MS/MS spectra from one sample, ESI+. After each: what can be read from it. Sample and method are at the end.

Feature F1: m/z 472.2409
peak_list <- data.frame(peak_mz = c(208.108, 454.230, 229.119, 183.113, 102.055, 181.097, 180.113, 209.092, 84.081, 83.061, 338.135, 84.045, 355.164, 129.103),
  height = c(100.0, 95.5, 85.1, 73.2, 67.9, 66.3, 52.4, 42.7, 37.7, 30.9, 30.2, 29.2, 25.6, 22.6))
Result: Neutral losses: H2O to 454.230. Main product ions: 454.230 C20H32N5O7+, 208.108 C10H14N3O2+. C20H34N5O8+; most likely C20H33N5O8 as [M+H]+. No structure assigned. Estimated probability 0.71. Retention 49 s.
Candidates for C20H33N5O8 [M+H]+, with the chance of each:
CC(C)C(NC(=O)C(CCC(=O)O)NC(=O)C1CCCN1C(=O)C(N)CCC(N)=O)C(=O)O (in silico) 0.13
CC(C)C(NC(=O)C(CCC(=O)O)NC(=O)C(CCC(N)=O)NC(=O)C1CCCN1)C(=O)O (in silico) 0.03
other 0.84

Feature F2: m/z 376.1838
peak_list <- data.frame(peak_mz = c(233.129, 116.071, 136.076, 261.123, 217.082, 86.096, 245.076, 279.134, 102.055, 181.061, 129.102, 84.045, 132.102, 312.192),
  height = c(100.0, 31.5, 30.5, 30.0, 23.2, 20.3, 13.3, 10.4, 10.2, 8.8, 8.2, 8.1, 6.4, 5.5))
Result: Fragment formulas: 233.129 C13H17N2O2+, 136.076 C8H10NO+, 116.071 C5H10NO2+. [M+H]+ of C19H25N3O5; a weak lead is Pro-Tyr-Pro, O=C(NC(Cc1ccc(O)cc1)C(=O)N1CCCC1C(=O)O)C1CCCN1 or something close to it. Estimated probability 0.68. Retention 66 s.
Candidates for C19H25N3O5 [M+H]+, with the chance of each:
Pro-Tyr-Pro, O=C(NC(Cc1ccc(O)cc1)C(=O)N1CCCC1C(=O)O)C1CCCN1 0.68
other 0.32

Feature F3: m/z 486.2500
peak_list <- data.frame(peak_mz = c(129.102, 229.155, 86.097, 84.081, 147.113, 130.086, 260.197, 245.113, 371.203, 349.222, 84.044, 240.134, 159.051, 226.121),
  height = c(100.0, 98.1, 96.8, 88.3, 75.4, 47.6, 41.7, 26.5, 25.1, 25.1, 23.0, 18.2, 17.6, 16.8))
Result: Low-mass fragments fit 86.097 C5H12N+, 84.081 C5H10N+. No formula scored well. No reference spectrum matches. Retention 49 s.

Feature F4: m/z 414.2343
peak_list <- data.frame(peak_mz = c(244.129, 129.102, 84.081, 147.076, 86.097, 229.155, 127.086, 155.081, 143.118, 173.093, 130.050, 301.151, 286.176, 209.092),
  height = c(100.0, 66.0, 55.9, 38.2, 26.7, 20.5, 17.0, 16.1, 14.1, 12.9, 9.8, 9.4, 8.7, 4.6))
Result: Low-mass fragments fit 86.097 C5H12N+, 84.081 C5H10N+. No formula scored well. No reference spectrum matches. Retention 50 s.

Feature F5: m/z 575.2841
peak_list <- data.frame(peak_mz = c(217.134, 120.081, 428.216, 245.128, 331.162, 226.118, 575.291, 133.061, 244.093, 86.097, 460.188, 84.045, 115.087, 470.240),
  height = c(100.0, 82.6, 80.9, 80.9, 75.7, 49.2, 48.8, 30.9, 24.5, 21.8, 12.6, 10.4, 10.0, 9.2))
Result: [M+H]+ of C27H38N6O8; probably NC(=O)CCC(NC(=O)C1CCCN1C(=O)C1CCCN1C(=O)C(N)Cc1ccccc1)C(=O)NC(CO)C(=O)O or a near isomer. Class: Polypeptides. Estimated probability 0.78. Retention 63 s.
Candidates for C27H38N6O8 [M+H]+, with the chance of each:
NC(=O)CCC(NC(=O)C1CCCN1C(=O)C1CCCN1C(=O)C(N)Cc1ccccc1)C(=O)NC(CO)C(=O)O 0.78
other 0.22

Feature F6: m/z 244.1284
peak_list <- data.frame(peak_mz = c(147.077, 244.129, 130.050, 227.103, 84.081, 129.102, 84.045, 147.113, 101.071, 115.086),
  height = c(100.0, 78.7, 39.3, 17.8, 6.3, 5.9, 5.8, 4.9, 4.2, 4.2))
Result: Neutral losses: NH3 to 227.103. [M+H]+ of C10H17N3O4; a weak lead is Pro-Gln, NC(=O)CCC(NC(=O)C1CCCN1)C(=O)O or something close to it. Class: Carboxylic acids and derivatives. Estimated probability 0.67. Retention 51 s.
Candidates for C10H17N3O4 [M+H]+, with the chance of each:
Pro-Gln, NC(=O)CCC(NC(=O)C1CCCN1)C(=O)O 0.67
other 0.33

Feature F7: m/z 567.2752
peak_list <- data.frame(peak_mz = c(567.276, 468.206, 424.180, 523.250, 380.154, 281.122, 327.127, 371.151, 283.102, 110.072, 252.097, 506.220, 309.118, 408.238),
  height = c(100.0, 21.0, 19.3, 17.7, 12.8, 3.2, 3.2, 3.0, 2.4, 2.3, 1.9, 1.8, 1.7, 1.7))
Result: C23H40N6NaO9+; most likely C23H40N6O9 as [M+Na]+. No structure assigned. A better scan would help confirm this. Estimated probability 0.76. Retention 66 s.
Candidates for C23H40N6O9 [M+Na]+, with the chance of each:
CC(C)C(NC(=O)C1CCCN1C(=O)C(NC(=O)C(CCC(N)=O)NC(=O)C(N)C(C)O)C(C)O)C(=O)O (in silico) 0.13
other 0.87

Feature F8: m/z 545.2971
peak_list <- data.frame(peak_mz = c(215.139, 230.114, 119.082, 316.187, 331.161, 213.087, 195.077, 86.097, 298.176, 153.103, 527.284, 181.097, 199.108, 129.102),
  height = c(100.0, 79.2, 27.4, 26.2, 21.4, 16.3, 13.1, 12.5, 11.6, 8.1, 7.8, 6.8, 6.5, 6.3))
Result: C23H41N6O9+; most likely C23H40N6O9 as [M+H]+. No structure assigned. Class: Carboxylic acids and derivatives. A better scan would help confirm this. Estimated probability 0.90. Retention 66 s.
Candidates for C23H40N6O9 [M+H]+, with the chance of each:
CC(C)C(NC(=O)C1CCCN1C(=O)C(NC(=O)C(CCC(N)=O)NC(=O)C(N)C(C)O)C(C)O)C(=O)O (in silico) 0.19
other 0.81

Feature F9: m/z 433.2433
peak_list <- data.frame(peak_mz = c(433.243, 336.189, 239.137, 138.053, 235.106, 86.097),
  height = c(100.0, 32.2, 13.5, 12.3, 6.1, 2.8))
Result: Main product ions: 138.053 C5H9NNaO2+, 86.097 C5H12N+. [M+Na]+ of C20H34N4O5; a weak lead is CC(C)C(N)C(=O)NC(C(=O)N1CCCC1C(=O)N1CCCC1C(=O)O)C(C)C or something close to it. Class: Polypeptides. Estimated probability 0.67. Retention 66 s.
Candidates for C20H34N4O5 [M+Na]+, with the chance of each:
CC(C)C(N)C(=O)NC(C(=O)N1CCCC1C(=O)N1CCCC1C(=O)O)C(C)C 0.67
other 0.33

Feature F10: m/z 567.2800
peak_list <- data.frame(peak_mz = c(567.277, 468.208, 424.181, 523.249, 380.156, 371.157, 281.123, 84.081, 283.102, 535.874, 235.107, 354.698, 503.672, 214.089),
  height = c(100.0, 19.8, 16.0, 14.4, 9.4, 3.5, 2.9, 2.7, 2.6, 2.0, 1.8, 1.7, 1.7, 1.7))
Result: C23H40N6NaO9+; most likely C23H40N6O9 as [M+Na]+. No structure assigned. Estimated probability 0.78. Retention 47 s.
Candidates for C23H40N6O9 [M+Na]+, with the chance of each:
CC(C)C(NC(=O)C1CCCN1C(=O)C(NC(=O)C(CCC(N)=O)NC(=O)C(N)C(C)O)C(C)O)C(=O)O (in silico) 0.18
other 0.82

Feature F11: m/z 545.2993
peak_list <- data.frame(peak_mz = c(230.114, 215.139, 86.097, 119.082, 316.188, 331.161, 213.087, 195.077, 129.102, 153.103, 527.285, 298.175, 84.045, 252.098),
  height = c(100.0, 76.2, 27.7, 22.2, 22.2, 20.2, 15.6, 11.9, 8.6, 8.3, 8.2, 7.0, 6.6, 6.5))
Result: C23H41N6O9+; most likely C23H40N6O9 as [M+H]+. No structure assigned. A better scan would help confirm this. Estimated probability 0.82. Retention 67 s.
Candidates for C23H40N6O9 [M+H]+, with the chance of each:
CC(C)C(NC(=O)C1CCCN1C(=O)C(NC(=O)C(CCC(N)=O)NC(=O)C(N)C(C)O)C(C)O)C(=O)O (in silico) 0.18
other 0.82

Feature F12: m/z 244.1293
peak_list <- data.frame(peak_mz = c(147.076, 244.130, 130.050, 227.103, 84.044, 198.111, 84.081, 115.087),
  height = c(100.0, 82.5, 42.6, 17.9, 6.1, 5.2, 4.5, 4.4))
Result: Neutral losses: NH3 to 227.103. Fragment formulas: 227.103 C10H15N2O4+, 147.076 C5H11N2O3+, 130.050 C5H8NO3+. [M+H]+ of C10H17N3O4; a weak lead is Pro-Gln, NC(=O)CCC(NC(=O)C1CCCN1)C(=O)O or something close to it. Estimated probability 0.67. Retention 57 s.
Candidates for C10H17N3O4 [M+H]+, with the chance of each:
Pro-Gln, NC(=O)CCC(NC(=O)C1CCCN1)C(=O)O 0.67
other 0.33

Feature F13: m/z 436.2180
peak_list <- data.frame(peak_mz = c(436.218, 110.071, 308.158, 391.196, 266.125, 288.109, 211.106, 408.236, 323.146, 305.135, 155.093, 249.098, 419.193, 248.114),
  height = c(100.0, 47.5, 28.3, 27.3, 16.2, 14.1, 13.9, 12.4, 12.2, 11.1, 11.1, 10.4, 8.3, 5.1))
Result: Neutral losses: NH3 to 419.193, CH3NO to 391.196. No formula scored well. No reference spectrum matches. Retention 50 s.

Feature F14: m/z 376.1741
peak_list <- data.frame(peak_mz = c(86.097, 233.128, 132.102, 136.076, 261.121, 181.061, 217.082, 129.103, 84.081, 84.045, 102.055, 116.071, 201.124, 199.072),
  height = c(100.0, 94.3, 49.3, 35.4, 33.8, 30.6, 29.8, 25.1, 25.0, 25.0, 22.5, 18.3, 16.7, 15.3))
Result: Ion formula probably C15H26N3O8+. A better scan would help confirm this. Estimated probability 0.71. Retention 47 s.
Candidates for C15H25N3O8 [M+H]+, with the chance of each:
Glu-Asp-Ile, CCC(C)C(NC(=O)C(CC(=O)O)NC(=O)C(N)CCC(=O)O)C(=O)O 0.17
Glu-Asp-Leu, CC(C)CC(NC(=O)C(CC(=O)O)NC(=O)C(N)CCC(=O)O)C(=O)O 0.05
other 0.78

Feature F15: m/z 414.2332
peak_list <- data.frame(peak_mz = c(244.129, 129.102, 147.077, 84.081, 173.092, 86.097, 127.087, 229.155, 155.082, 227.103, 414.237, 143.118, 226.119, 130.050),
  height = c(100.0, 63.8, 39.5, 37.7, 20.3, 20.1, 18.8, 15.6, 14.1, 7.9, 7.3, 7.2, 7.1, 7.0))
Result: Low-mass fragments fit 86.097 C5H12N+, 84.081 C5H10N+. No formula scored well. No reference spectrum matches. Retention 56 s.

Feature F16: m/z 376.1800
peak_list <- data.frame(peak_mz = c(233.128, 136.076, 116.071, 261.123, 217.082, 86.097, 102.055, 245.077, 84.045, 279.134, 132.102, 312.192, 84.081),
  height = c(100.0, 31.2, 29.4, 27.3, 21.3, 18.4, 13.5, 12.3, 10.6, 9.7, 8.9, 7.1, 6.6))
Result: Low-mass fragments fit 116.071 C5H10NO2+, 102.055 C4H8NO2+, 86.097 C5H12N+. No formula scored well. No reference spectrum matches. Retention 65 s.

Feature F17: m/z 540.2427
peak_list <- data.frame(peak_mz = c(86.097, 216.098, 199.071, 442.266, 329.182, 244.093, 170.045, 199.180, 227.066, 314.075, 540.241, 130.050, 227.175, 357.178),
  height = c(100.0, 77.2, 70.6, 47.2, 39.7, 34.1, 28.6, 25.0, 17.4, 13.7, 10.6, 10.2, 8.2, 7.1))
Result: Neutral losses: H3PO4 to 442.266. C20H39N5O10P+; most likely C20H38N5O10P as [M+H]+. No structure assigned. Estimated probability 0.84. Retention 55 s.

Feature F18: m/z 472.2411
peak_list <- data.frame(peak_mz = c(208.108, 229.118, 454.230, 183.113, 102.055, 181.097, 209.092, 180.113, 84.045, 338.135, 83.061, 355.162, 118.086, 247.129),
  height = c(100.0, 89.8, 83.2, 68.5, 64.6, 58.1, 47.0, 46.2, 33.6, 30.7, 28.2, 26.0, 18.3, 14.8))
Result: Neutral losses: H2O to 454.230. C20H34N5O8+; most likely C20H33N5O8 as [M+H]+. No structure assigned. Estimated probability 0.72. Retention 67 s.
Candidates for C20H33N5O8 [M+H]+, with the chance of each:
CC(C)C(NC(=O)C(CCC(=O)O)NC(=O)C1CCCN1C(=O)C(N)CCC(N)=O)C(=O)O (in silico) 0.13
CC(C)C(NC(=O)C(CCC(=O)O)NC(=O)C(CCC(N)=O)NC(=O)C1CCCN1)C(=O)O (in silico) 0.03
other 0.84

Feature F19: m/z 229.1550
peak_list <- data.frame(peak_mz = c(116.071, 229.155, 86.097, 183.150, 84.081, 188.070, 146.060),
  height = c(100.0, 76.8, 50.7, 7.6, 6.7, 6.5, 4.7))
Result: Fragment formulas: 116.071 C5H10NO2+, 86.097 C5H12N+. [M+H]+ of C11H20N2O3; a weak lead is H-Ile-Pro-OH, CCC(C)C(N)C(=O)N1CCCC1C(=O)O or something close to it. Class: Carboxylic acids and derivatives. Estimated probability 0.51. Retention 68 s.
Candidates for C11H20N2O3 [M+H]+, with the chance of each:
H-Ile-Pro-OH, CCC(C)C(N)C(=O)N1CCCC1C(=O)O 0.18
Leucylproline, CC(C)CC(N)C(=O)N1CCCC1C(=O)O 0.14
other 0.68

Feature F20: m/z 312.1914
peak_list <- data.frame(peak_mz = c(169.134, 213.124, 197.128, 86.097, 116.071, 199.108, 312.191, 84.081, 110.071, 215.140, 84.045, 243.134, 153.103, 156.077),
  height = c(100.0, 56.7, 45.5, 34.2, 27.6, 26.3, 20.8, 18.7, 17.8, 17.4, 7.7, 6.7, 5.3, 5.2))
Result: C15H26N3O4+; most likely C15H25N3O4 as [M+H]+. No structure assigned. Estimated probability 0.81. Retention 54 s.

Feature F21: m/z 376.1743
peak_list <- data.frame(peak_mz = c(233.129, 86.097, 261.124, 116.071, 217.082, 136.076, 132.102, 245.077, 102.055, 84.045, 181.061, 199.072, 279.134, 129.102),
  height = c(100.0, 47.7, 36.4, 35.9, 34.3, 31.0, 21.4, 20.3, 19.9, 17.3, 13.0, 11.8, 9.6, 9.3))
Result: Ion formula probably C15H26N3O8+. A better scan would help confirm this. Estimated probability 0.63. Retention 62 s.
Candidates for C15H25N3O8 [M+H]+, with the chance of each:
Glu-Asp-Ile, CCC(C)C(NC(=O)C(CC(=O)O)NC(=O)C(N)CCC(=O)O)C(=O)O 0.15
Glu-Asp-Leu, CC(C)CC(NC(=O)C(CC(=O)O)NC(=O)C(N)CCC(=O)O)C(=O)O 0.05
other 0.80

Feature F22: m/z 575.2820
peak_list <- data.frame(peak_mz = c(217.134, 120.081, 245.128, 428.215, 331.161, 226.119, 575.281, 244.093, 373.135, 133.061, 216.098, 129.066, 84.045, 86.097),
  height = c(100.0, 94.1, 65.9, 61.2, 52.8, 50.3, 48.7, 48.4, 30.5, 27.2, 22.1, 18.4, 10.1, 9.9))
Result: Fragments: 217.134 C13H17N2O+, 120.081 C8H10N+. [M+H]+ of C27H38N6O8; probably NC(=O)CCC(NC(=O)C1CCCN1C(=O)C1CCCN1C(=O)C(N)Cc1ccccc1)C(=O)NC(CO)C(=O)O or a near isomer. Class: Polypeptides. Estimated probability 0.78. Retention 68 s.
Candidates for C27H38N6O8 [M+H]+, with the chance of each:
NC(=O)CCC(NC(=O)C1CCCN1C(=O)C1CCCN1C(=O)C(N)Cc1ccccc1)C(=O)NC(CO)C(=O)O 0.78
other 0.22

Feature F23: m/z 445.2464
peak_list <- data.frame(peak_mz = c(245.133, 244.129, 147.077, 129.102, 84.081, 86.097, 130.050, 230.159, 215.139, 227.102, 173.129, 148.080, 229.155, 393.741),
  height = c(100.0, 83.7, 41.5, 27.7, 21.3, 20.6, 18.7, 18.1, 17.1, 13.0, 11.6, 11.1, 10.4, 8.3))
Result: C19H34N5O7+; most likely C19H33N5O7 as [M+H]+. No structure assigned. The selected precursor is its M+1 isotope peak. Estimated probability 0.70. Retention 46 s.

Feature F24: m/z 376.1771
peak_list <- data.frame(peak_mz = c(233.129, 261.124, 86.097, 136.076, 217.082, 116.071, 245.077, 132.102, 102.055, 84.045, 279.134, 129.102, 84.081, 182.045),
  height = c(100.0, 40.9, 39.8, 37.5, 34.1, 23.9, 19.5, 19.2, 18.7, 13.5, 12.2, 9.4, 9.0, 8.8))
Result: Low-mass fragments fit 116.071 C5H10NO2+, 102.055 C4H8NO2+, 86.097 C5H12N+. No formula scored well. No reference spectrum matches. Retention 63 s.

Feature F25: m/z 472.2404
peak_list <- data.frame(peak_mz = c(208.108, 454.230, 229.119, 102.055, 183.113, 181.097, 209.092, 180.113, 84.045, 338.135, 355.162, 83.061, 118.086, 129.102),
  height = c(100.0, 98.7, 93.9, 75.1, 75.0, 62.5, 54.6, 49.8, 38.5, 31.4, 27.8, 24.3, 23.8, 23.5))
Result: Neutral losses: H2O to 454.230. C20H34N5O8+; most likely C20H33N5O8 as [M+H]+. No structure assigned. Estimated probability 0.72. Retention 55 s.
Candidates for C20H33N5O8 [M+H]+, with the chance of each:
CC(C)C(NC(=O)C(CCC(=O)O)NC(=O)C1CCCN1C(=O)C(N)CCC(N)=O)C(=O)O (in silico) 0.13
CC(C)C(NC(=O)C(CCC(=O)O)NC(=O)C(CCC(N)=O)NC(=O)C1CCCN1)C(=O)O (in silico) 0.03
other 0.84

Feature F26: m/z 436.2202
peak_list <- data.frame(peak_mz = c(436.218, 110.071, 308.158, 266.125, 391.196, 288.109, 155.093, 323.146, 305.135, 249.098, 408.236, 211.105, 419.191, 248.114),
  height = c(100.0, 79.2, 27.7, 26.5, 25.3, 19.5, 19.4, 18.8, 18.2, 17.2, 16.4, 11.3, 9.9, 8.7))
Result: Neutral losses: NH3 to 419.191, CH3NO to 391.196. No formula scored well. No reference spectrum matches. Retention 55 s.

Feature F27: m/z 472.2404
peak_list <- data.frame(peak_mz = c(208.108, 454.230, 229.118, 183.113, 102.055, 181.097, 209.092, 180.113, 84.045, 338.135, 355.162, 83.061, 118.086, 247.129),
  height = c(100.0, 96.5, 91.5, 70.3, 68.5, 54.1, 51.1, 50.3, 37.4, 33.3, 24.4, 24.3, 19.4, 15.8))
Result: Neutral losses: H2O to 454.230. Fragments: 454.230 C20H32N5O7+, 229.118 C10H17N2O4+, 208.108 C10H14N3O2+, 183.113 C9H15N2O2+, 181.097 C9H13N2O2+, 102.055 C4H8NO2+. C20H34N5O8+; most likely C20H33N5O8 as [M+H]+. No structure assigned. Estimated probability 0.72. Retention 61 s.
Candidates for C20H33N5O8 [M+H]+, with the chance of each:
CC(C)C(NC(=O)C(CCC(=O)O)NC(=O)C1CCCN1C(=O)C(N)CCC(N)=O)C(=O)O (in silico) 0.13
CC(C)C(NC(=O)C(CCC(=O)O)NC(=O)C(CCC(N)=O)NC(=O)C1CCCN1)C(=O)O (in silico) 0.03
other 0.84

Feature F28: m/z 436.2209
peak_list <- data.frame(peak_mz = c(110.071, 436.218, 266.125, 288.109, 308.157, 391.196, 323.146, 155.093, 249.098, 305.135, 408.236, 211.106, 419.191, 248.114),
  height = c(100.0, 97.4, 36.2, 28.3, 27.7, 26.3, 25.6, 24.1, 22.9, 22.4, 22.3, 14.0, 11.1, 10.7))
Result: C18H31N5NaO6+; most likely C18H31N5O6 as [M+Na]+. No structure assigned. A better scan would help confirm this. Estimated probability 0.74. Retention 64 s.

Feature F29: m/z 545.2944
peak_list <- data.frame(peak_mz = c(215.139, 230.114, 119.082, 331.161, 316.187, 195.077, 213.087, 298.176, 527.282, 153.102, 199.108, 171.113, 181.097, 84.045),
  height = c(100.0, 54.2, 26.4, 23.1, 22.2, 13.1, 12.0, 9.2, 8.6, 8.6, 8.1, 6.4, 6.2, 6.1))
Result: C23H41N6O9+; most likely C23H40N6O9 as [M+H]+. No structure assigned. A better scan would help confirm this. Estimated probability 0.88. Retention 58 s.

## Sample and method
Species: Bacillus subtilis
MS platform: Q Exactive
Study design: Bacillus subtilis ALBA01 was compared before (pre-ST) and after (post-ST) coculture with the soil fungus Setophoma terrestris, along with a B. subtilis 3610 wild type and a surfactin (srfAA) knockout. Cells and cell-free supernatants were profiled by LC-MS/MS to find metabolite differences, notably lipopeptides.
This injection: medium: LB
Data set: Bacilus subtilis fungus interaction II
Accession: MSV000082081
